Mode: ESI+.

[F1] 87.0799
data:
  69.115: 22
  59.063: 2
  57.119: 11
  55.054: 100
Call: Likely formula C5H10O ([M+H]+, ion C5H11O+). Likely class: Organooxygen compounds. This scan alone may not settle the call. Observed at 13.5 min.
Assigned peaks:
- 55.054 C4H7+
Candidates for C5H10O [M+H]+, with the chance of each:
- 6% Pentanal, CCCCC=O
- 5% 2-Pentanone, CCCC(C)=O
- 4% Isovaleraldehyde, CC(C)CC=O
- 85% something else

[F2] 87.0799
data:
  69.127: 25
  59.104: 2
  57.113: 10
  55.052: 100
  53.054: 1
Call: Composition C5H11O+; not identified further. This scan alone may not settle the call. Much of the strong signal is not assigned to this ion. Observed at 13.5 min.

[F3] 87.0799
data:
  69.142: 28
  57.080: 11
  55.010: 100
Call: Tentative composition C5H11O+. This scan alone may not settle the call. Much of the strong signal is not assigned to this ion. Observed at 13.6 min.

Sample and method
Organism or sample type: Homo sapiens
MS platform: LTQ Orbitrap Velos (Thermo Scientific)
Study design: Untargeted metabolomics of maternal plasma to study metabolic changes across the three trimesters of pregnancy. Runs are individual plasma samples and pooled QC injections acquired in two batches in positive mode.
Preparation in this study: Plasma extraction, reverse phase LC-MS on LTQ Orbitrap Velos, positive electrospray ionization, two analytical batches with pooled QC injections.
This injection: material: maternal plasma
Project: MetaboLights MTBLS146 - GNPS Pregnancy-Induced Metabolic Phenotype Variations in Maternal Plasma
